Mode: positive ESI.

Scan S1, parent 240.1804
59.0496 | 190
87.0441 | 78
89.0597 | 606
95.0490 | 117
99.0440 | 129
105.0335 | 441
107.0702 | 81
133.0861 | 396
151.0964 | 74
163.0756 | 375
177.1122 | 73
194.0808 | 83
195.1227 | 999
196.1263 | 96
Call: Neutral losses: C2H7N to 195.1227. Ion C10H26NO5+, likely [M+NH4]+ of C10H22O5; structure open. Class: Organooxygen compounds. It comes off at 33 s.
Structure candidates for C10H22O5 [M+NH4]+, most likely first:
  16% 3,6,9,12-Tetraoxatetradecan-1-ol, CCOCCOCCOCCOCCO
  84% not listed

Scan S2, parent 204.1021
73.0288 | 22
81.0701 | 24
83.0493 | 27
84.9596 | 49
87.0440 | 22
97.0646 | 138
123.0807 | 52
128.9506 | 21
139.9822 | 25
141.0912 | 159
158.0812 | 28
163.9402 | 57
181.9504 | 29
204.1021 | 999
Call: Ion formula probably C12H14NO2+. It comes off at 32 s.

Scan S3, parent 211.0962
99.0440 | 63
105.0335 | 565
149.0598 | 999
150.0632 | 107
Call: Tentatively 2-(2-Hydroxyethoxy)ethyl benzoate, O=C(OCCOCCO)c1ccccc1 or a related isomer (C11H14O4, [M+H]+). Class: Benzene and substituted derivatives. It comes off at 38 s.
Structure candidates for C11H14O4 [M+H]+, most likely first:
  44% 2-(2-Hydroxyethoxy)ethyl benzoate, O=C(OCCOCCO)c1ccccc1
  56% not listed

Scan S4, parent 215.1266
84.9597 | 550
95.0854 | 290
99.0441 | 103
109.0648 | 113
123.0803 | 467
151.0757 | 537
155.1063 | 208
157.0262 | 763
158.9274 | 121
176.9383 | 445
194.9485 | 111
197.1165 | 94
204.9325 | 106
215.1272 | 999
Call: Neutral losses: H2O to 197.1165, C2H4O2 to 155.1063. Ion formula probably C11H19O4+. A better scan would help confirm this. It comes off at 51 s.

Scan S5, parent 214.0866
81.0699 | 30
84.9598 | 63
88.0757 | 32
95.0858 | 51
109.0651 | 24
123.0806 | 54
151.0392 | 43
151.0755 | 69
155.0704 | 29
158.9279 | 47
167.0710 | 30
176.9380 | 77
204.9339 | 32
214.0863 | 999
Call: Low-mass fragments fit 88.0757 C4H10NO+, 81.0699 C6H9+. It comes off at 33 s.

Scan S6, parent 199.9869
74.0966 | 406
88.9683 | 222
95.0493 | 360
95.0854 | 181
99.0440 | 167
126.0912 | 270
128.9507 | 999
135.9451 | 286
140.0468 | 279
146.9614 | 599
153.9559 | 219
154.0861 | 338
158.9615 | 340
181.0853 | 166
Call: Likely iron adduct ion: FeC5H8N2O3+. It comes off at 40 s.

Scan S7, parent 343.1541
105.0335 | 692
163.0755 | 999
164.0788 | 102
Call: Tentatively Di(propylene glycol) dibenzoate, CC(COCC(C)OC(=O)c1ccccc1)OC(=O)c1ccccc1 (C20H22O5, [M+H]+). Class: Benzene and substituted derivatives. It comes off at 40 s.
Structure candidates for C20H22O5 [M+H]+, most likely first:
  61% Di(propylene glycol) dibenzoate, CC(COCC(C)OC(=O)c1ccccc1)OC(=O)c1ccccc1
  11% 2-(2-benzoyloxypropoxy)propyl benzoate, CC(COC(=O)c1ccccc1)OCC(C)OC(=O)c1ccccc1
  10% 3-(3-benzoyloxypropoxy)propyl benzoate, O=C(OCCCOCCCOC(=O)c1ccccc1)c1ccccc1
  9% 2-(1-benzoyloxypropan-2-yloxy)propyl benzoate, CC(COC(=O)c1ccccc1)OC(C)COC(=O)c1ccccc1
  9% not listed

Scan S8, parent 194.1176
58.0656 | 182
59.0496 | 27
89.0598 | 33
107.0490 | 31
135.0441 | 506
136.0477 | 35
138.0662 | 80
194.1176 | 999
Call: Neutral losses: C3H9N to 135.0441. Tentatively (4-carboxyphenyl)methyl-trimethylazanium, C[N+](C)(C)Cc1ccc(C(=O)O)cc1 or a related isomer (C11H16NO2, [M]+). It comes off at 44 s.
Structure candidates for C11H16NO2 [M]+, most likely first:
  38% (4-carboxyphenyl)methyl-trimethylazanium, C[N+](C)(C)Cc1ccc(C(=O)O)cc1
  6% (3-carboxyphenyl)methyl-trimethylazanium, C[N+](C)(C)Cc1cccc(C(=O)O)c1
  56% not listed

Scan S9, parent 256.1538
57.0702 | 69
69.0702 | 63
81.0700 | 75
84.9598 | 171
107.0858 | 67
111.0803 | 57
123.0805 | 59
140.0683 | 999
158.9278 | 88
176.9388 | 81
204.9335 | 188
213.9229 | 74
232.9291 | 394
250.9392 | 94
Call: Ion formula probably C13H22NO4+. A better scan would help confirm this. Much of the strong signal is not assigned to this ion. It comes off at 42 s.

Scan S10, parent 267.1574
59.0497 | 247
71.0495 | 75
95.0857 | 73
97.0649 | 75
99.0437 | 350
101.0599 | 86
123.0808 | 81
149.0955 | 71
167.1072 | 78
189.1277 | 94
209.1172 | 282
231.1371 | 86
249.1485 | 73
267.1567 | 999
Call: Neutral losses: 2 H2O to 231.1371. Low-mass fragments fit 95.0857 C7H11+, 71.0495 C4H7O+, 59.0497 C3H7O+. Formula candidates: C15H23O4+ (96% of fragment height). It comes off at 34 s.

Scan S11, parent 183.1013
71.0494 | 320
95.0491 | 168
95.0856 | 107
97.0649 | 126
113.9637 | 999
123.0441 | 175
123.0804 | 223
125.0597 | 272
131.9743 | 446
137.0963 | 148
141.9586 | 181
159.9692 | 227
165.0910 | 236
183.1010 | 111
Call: Neutral losses: H2O to 165.0910, CH2O2 to 137.0963, C2H4O2 to 123.0804. Ion C10H15O3+, likely [M+H]+ of C10H14O3; structure open. It comes off at 33 s.

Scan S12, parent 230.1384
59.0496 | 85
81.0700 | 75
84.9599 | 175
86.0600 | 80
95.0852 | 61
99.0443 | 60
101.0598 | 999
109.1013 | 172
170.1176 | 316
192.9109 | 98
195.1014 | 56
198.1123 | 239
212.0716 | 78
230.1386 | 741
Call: Neutral losses: CH4O to 198.1123, C2H4O2 to 170.1176. Ion C11H20NO4+, likely [M+H]+ of C11H19NO4; structure open. It comes off at 31 s.

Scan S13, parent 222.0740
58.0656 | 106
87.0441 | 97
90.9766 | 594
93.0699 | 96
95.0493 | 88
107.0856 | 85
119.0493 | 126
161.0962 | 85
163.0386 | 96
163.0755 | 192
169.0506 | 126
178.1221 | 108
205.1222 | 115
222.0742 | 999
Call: Ion formula probably C9H13NNaO4+. A better scan would help confirm this. It comes off at 36 s.

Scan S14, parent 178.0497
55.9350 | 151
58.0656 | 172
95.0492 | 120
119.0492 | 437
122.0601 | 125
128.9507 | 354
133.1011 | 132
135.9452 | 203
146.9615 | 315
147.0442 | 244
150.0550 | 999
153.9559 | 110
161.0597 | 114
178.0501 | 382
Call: Neutral losses: CO to 150.0550. Ion formula probably C9H8NO3+. It comes off at 51 s.

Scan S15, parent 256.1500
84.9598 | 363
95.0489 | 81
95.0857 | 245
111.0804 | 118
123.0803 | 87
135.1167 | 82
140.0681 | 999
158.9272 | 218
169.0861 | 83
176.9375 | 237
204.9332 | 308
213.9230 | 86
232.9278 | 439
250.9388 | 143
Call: Ion formula probably C11H23NNaO4+. This ion alone may not settle the call. Much of the strong signal is not assigned to this ion. It comes off at 31 s.

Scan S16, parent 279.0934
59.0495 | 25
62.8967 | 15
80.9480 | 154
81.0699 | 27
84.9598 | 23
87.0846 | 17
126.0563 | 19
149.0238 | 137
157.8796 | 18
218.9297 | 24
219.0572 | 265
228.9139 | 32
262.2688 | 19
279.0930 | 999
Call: Ion formula C18H16OP+; adduct and structure open. A better scan would help confirm this. It comes off at 54 s.

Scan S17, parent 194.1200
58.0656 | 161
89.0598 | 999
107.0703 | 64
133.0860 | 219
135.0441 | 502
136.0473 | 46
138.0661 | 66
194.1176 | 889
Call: Ion C11H16NO2+, likely [M+H]+ of C11H15NO2; structure open. It comes off at 33 s.

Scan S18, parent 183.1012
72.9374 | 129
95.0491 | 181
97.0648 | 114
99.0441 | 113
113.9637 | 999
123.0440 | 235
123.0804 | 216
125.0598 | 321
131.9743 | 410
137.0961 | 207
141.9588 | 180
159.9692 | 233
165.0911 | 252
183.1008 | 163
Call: Neutral losses: H2O to 165.0911, CH2O2 to 137.0961, C2H4O2 to 123.0804. Ion C10H15O3+, likely [M+H]+ of C10H14O3; structure open. It comes off at 53 s.

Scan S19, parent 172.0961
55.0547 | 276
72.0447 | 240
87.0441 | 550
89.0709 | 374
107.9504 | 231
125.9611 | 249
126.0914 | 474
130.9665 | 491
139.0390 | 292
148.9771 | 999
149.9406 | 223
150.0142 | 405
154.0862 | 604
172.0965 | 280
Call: Neutral losses: H2O to 154.0862, CH2O2 to 126.0914. Ion C8H14NO3+, likely [M+H]+ of C8H13NO3; structure open. It comes off at 53 s.

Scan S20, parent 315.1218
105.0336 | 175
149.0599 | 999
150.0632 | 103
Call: Likely Diethylene glycol dibenzoate, O=C(OCCOCCOC(=O)c1ccccc1)c1ccccc1 (C18H18O5, [M+H]+). It comes off at 44 s.
Structure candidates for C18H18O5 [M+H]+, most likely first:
  84% Diethylene glycol dibenzoate, O=C(OCCOCCOC(=O)c1ccccc1)c1ccccc1
  16% not listed

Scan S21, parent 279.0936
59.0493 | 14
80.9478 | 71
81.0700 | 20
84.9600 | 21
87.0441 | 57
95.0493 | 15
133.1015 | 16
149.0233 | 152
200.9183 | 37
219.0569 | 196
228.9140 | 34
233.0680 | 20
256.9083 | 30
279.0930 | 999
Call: Ion formula C18H16OP+; adduct and structure open. A better scan would help confirm this. It comes off at 34 s.

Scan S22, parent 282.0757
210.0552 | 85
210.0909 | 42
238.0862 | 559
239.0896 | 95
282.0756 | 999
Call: Neutral losses: CO2 to 238.0862. Ion C16H12NO4+, likely [M+H]+ of C16H11NO4; structure open. It comes off at 45 s.

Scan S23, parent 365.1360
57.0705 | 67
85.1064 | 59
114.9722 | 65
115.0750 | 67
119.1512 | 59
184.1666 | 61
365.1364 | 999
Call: Ion formula probably C20H22NaO5+. A better scan would help confirm this. It comes off at 37 s.

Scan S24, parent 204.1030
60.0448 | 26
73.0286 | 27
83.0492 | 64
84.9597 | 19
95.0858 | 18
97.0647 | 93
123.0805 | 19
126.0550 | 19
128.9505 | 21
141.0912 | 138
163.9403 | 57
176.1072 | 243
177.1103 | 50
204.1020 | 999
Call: Neutral losses: CO to 176.1072. Ion formula probably C12H14NO2+. It comes off at 52 s.

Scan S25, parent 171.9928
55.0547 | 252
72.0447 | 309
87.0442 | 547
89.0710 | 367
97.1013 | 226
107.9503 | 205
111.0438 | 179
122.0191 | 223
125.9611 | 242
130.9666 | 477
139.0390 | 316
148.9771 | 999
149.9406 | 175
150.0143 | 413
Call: Likely inorganic or metal-containing ion. A better scan would help confirm this. It comes off at 42 s.

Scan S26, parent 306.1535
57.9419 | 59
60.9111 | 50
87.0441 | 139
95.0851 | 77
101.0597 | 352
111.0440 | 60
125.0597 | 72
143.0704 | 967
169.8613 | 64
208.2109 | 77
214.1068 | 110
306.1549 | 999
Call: Low-mass fragments fit 95.0851 C7H11+, 87.0441 C4H7O2+. Formula candidates: C13H24NO7+ (75% of fragment height). It comes off at 37 s.

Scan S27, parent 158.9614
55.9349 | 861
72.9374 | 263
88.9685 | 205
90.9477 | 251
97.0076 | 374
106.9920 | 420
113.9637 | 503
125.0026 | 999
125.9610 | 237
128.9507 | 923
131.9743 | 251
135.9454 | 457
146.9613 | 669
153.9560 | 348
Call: Likely inorganic or metal-containing ion. It comes off at 38 s.

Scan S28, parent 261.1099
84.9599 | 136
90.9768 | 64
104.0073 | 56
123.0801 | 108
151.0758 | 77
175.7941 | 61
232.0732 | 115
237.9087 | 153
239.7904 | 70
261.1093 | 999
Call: Ion formula probably C13H18NaO4+. This ion alone may not settle the call. It comes off at 42 s.

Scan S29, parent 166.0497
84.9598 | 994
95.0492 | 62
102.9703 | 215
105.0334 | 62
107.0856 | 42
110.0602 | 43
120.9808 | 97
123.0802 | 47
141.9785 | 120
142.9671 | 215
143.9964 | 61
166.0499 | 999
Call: Ion formula probably C8H8NO3+. A better scan would help confirm this. Much of the strong signal is not assigned to this ion. It comes off at 39 s.

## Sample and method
Organism: Homo sapiens
Instrument: Q Exactive
Extract: ethanol-water (9:1)
Method: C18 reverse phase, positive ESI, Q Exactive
Run type: standard
